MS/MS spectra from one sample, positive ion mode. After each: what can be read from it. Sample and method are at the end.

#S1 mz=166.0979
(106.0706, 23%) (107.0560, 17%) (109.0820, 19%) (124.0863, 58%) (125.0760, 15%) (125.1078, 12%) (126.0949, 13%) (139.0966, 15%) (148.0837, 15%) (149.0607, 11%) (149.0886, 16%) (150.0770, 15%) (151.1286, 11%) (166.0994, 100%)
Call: Mass differences fit C2H2O to 124.0863. Low-mass fragments fit 124.0863 C6H10N3+. RT = 9.9 min

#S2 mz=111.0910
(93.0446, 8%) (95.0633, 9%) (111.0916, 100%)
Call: Tentative composition C6H11N2+. A better scan would help confirm this. RT = 9.9 min

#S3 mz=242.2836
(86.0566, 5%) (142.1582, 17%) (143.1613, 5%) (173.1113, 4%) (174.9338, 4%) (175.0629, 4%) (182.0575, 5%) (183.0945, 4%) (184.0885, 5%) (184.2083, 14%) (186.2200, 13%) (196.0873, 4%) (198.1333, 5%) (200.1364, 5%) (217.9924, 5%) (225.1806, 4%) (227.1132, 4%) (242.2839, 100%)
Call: Likely Tetrabutylammonium, CCCC[N+](CCCC)(CCCC)CCCC (C16H36N, [M]+). RT = 9.9 min

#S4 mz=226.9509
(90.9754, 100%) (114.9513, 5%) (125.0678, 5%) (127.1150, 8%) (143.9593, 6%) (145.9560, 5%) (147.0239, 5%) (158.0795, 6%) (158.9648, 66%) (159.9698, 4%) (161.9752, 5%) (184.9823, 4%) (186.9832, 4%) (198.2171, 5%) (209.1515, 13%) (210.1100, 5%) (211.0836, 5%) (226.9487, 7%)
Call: Probably not a sample metabolite as such: salt cluster ion, C3HO4F3Na3+. RT = 9.9 min

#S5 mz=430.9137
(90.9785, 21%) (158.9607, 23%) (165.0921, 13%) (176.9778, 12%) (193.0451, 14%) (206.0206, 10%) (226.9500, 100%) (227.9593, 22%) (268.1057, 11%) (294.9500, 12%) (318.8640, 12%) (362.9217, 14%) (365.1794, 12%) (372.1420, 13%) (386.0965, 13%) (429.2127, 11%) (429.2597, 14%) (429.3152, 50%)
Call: Reads as inorganic or metal-containing ion. A better scan would help confirm this. RT = 10.0 min

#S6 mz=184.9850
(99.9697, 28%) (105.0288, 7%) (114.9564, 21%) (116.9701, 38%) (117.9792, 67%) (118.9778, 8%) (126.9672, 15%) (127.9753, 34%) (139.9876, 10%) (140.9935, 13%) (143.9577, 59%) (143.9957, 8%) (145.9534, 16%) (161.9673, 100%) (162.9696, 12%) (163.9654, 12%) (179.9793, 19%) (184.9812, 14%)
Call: Reads as inorganic or metal-containing ion. RT = 10.0 min

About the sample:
Listed for the study as a whole: Homo sapiens, environmental samples
MS platform: maXis
Preparation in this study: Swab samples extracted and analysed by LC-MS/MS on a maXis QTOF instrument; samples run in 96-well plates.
Study design: Untargeted MS/MS of swabs from human skin (hand) and from surfaces in their homes (walls and floors of living room, bedroom, kitchen, bathroom) in Amazon cities. The design allows comparing body skin with house surfaces and surfaces between rooms and cities.
Material: house wall surface
Title: Amazon skin and environmental samples
Tags: Amazon, skin, environment
MassIVE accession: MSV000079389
